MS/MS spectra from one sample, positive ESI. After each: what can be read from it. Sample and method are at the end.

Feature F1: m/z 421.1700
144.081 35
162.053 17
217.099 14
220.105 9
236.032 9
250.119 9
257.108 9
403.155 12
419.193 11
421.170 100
Fragments with one fitting formula: 144.081 C10H10N+. Observed at 2.0 min.

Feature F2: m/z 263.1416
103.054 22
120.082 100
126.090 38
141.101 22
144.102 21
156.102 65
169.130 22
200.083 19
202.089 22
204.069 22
Mass differences fit C3H9N to 204.069. Fragments with one fitting formula: 103.054 C8H7+. Observed at 1.7 min.

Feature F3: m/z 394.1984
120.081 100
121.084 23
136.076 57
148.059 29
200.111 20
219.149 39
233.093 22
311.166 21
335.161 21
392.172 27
Fragments with one fitting formula: 136.076 C8H10NO+, 120.081 C8H10N+. Possible markers: 136.076 (tyrosine immonium), 120.081 (phenylalanine immonium). Observed at 1.7 min.

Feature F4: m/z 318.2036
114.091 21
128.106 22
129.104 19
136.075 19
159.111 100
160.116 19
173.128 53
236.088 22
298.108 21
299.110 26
Best ion formula, uncertain: C14H28N3O5+. This scan alone may not settle the call. Some main peaks are unassigned, so the spectrum may be mixed. Observed at 2.1 min.

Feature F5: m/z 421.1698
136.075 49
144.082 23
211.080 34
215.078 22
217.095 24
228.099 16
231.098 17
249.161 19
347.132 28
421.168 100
Unknown. Observed at 1.7 min.

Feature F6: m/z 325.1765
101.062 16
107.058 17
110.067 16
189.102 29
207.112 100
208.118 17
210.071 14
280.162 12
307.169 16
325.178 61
Best ion formula, uncertain: C16H25N2O5+. This scan alone may not settle the call. Confidence 0.68. Observed at 2.0 min.
Fragment ions: 189.102 C11H13N2O+ | 207.112 C11H15N2O2+ | 325.178 C16H25N2O5+ precursor

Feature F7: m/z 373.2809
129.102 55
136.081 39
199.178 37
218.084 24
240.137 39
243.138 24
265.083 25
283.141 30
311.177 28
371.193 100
Unknown. Observed at 1.8 min.

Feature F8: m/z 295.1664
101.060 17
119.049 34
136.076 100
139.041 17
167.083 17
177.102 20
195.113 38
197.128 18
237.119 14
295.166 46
Best ion formula, uncertain: C15H23N2O4+. Confidence 0.59. Observed at 2.0 min.
Fragment ions: 101.060 C5H9O2+ | 119.049 C8H7O+ | 136.076 C8H10NO+ | 177.102 C10H13N2O+ | 195.113 C10H15N2O2+ | 197.128 C10H17N2O2+ | 295.166 C15H23N2O4+ precursor

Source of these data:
Listed for the study as a whole: Homo sapiens, Rattus norvegicus
Instrument: maXis
Preparation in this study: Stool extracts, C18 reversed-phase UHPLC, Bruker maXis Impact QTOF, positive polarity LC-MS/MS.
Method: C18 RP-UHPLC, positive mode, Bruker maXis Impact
Material: stool
Project: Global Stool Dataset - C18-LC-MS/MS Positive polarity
Tags: Stool
